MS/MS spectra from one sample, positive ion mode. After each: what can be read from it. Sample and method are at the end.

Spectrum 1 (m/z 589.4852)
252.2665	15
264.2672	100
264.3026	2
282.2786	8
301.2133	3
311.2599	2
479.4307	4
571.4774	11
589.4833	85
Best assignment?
Ion formula probably C37H65O5+. This scan alone may not settle the call. Much of the strong signal is not assigned to this ion. tR 6.8 min.

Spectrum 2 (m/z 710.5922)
252.2774	2
264.2694	23 [C18H34N+]
282.2785	2 [C18H36NO+]
518.5253	4
530.5290	7 [C36H68NO+]
532.5347	8
548.5344	13 [C40H68+•]
708.3564	3
710.5962	100 [C42H80NO7+ precursor]
What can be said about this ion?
Ion formula probably C42H80NO7+. This scan alone may not settle the call. tR 6.8 min.

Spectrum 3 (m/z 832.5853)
146.9823	1 [C2H5NaO4P+]
341.3094	1
627.5332	2
649.5199	15
649.5589	1
773.5136	19 [C43H75NaO8P+ (loss of C3H9N)]
829.9319	1
832.5863	100 [C46H84NNaO8P+ precursor]
What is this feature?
Ion C46H84NNaO8P+, likely [M+Na]+ of C46H84NO8P; structure open. Class: Glycerophospholipids. tR 6.8 min.

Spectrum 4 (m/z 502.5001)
82.0645	1
264.2685	100 [C18H34N+]
361.2729	11
361.2932	3
502.4995	45 [C34H64NO+ precursor]
Identity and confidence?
Ion formula probably C34H64NO+. tR 6.8 min.

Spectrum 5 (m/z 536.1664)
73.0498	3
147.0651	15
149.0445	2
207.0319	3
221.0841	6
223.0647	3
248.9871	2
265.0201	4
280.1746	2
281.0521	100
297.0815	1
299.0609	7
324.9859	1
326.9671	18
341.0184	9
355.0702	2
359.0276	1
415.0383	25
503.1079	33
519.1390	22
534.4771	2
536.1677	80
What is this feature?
Reads as siloxane background ion. tR 6.8 min.

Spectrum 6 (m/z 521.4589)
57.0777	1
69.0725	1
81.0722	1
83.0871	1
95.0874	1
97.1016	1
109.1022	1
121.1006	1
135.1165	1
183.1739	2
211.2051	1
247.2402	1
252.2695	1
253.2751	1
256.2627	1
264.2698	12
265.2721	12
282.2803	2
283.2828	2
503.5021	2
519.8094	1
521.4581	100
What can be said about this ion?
Ion formula C33H61O4+; adduct and structure open. Another ion of the same compound would help confirm this. tR 6.9 min.

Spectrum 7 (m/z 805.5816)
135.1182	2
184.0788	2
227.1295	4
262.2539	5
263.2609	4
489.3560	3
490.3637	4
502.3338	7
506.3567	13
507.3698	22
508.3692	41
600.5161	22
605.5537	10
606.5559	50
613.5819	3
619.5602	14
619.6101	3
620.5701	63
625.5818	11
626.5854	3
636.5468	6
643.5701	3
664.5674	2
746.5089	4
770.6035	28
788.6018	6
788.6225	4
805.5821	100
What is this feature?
Likely the lipid PS 37:1 (C43H82NO10P, [M+H]+). What was isolated is the M+1 isotope of that ion. tR 6.9 min.

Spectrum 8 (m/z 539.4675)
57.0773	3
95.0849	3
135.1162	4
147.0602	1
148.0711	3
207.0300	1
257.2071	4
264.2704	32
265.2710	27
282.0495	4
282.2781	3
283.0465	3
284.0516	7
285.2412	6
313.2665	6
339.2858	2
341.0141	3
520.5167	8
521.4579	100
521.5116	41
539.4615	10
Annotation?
Ion C33H63O5+, likely [M+H]+ of C33H62O5; structure open. tR 6.9 min.

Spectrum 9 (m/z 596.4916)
95.0874	1
109.1031	1
121.1010	1
123.1187	1
135.1189	1
147.1187	1
161.1326	1
163.1460	1
175.1461	1
183.1742	4 [C12H23O+]
245.2256	2
263.2381	7 [C18H31O+]
297.2057	1
298.2788	1
299.2219	45 [C17H31O4+]
319.2681	1
355.2841	1
378.0872	2
379.2846	69 [C23H39O4+]
381.3047	1
407.3154	9 [C25H43O4+]
407.3464	1
491.4082	9 [C31H55O4+]
519.4413	36 [C33H59O4+ (loss of C2H7NO2)]
561.4653	2
579.4567	1
594.5924	1
596.4871	100 [C35H66NO6+ precursor]
What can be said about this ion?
Ion formula probably C35H66NO6+. tR 6.9 min.

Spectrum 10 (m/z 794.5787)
184.0740	49 [C5H15NO4P+]
341.3060	3
554.3644	2
627.5340	7 [C41H71O4+]
653.5518	100 [C43H73O4+]
792.0794	3
Identity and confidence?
Ion formula probably C45H81NO8P+. Class: Glycerophospholipids. tR 6.9 min.

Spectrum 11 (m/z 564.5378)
250.2532	6 [C17H32N+]
252.2693	2
262.2537	66 [C18H32N+]
264.2686	21 [C18H34N+]
280.2639	9 [C18H34NO+]
282.2796	3
284.2951	1
516.5160	3
528.5118	15 [C36H66NO+ (loss of 2 H2O)]
546.5262	100 [C36H68NO2+ (loss of H2O)]
564.5363	17 [C36H70NO3+ precursor]
Best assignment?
Tentatively the lipid Cer 36:2;O2 (C36H69NO3, [M+H]+). tR 7.0 min.

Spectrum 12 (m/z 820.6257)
184.0735	21 [C5H15NO4P+]
679.5667	14
818.0249	1
820.6210	100 [C48H87NO7P+ precursor]
Annotation?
Ion C48H87NO7P+, likely [M+H]+ of C48H86NO7P; structure open. Class: Glycerophospholipids. tR 7.0 min.

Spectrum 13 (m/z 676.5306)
109.1054	1
257.2426	1
266.2847	7 [C18H36N+]
279.2683	5 [C19H35O+]
284.2961	2
285.2469	6
313.2757	74 [C19H37O3+]
364.2652	33 [C25H34NO+]
392.2983	5
420.3043	7
436.2850	4 [C21H43NO6P+]
436.3049	1
535.5078	12 [C35H67O3+]
557.1590	3
616.1779	36
658.5001	1
658.5111	2
658.5461	1
676.5286	100 [C37H75NO7P+ precursor]
What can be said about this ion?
Tentatively the lipid PE O-32:1 (C37H74NO7P, [M+H]+). tR 7.1 min.

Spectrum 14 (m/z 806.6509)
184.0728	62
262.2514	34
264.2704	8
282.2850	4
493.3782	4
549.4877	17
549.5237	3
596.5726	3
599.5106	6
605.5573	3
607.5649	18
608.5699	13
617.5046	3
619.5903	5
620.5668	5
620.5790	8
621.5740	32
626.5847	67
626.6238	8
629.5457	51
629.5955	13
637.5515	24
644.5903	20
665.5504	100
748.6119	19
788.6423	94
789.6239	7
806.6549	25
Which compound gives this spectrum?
Mass differences fit H2O to 788.6423, C6H12O6 to 626.5847. No confident formula. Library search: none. tR 7.1 min.

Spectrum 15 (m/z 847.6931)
124.9993	2
184.0736	100 [C5H15NO4P+]
185.0770	7
495.4483	2
602.5410	11
662.6108	28 [C42H80NO4+]
664.5275	4
664.5505	8
664.5760	4
706.5859	35
787.5759	4
788.5461	13
789.6295	8
794.5984	4
829.6461	11
830.6479	6
837.6197	6
837.6492	4
844.9935	9
Annotation?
Ion C47H96N2O8P+, likely [M+NH4]+ of C47H92NO8P; structure open. tR 7.1 min.

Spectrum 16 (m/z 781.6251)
184.0730	31 [C5H15NO4P+]
185.0779	8
265.2712	6
293.2992	7
307.2955	6
389.3036	37
390.3080	100
391.2809	32
391.3110	82
392.2819	20
392.3146	44
393.2814	15 [C27H37O2+]
512.3073	7
515.3248	9 [C26H48N2O6P+]
576.5079	7
598.5522	41
601.5702	16
601.5950	6 [C41H77O2+]
603.6003	8
612.5490	32
619.5787	6
638.5529	16
639.5631	14
640.5722	57
722.5473	56 [C42H77NO6P+ (loss of C3H9N)]
763.5831	7
763.6209	5
779.1633	11
What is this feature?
Ion formula probably C45H86N2O6P+. tR 7.2 min.

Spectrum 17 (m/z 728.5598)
121.1019	1
135.1170	1
247.2422	1
265.2529	3
292.3001	5 [C20H38N+]
305.2847	3
308.2944	2
338.2236	2
339.2909	100 [C21H39O3+]
390.2786	65
462.2988	7 [C23H45NO6P+]
464.3154	2
587.5414	30 [C39H71O3+]
710.5507	5 [C41H77NO6P+ (loss of H2O)]
726.2565	2
728.5602	62 [C41H79NO7P+ precursor]
Identity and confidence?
Tentatively the lipid PE O-36:3 (C41H78NO7P, [M+H]+). tR 7.2 min.

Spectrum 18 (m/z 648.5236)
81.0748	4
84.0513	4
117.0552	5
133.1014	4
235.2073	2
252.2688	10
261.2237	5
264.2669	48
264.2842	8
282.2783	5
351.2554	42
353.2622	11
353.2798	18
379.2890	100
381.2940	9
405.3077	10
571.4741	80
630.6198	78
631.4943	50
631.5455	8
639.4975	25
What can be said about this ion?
Ion formula probably C39H70NO6+. This scan alone may not settle the call. tR 7.3 min.

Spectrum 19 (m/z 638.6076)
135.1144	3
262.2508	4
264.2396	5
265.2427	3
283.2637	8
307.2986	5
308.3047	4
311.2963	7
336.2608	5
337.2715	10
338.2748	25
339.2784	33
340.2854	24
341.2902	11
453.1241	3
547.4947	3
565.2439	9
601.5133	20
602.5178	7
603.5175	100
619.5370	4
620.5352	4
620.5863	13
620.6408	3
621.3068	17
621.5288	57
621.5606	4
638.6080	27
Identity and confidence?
Ion formula probably C40H80NO4+. This scan alone may not settle the call. tR 7.3 min.

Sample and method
Species named by the depositors: Homo sapiens/Rattus norvegicus
Study design: Plasma from obese breast cancer survivors in a clinical weight loss study (low carbohydrate or low fat diet) was profiled by LC-MS, alongside rat plasma and mammary fat pad tissue from a parallel weight loss model.
Sample metadata: method: QTOF positive mode
Data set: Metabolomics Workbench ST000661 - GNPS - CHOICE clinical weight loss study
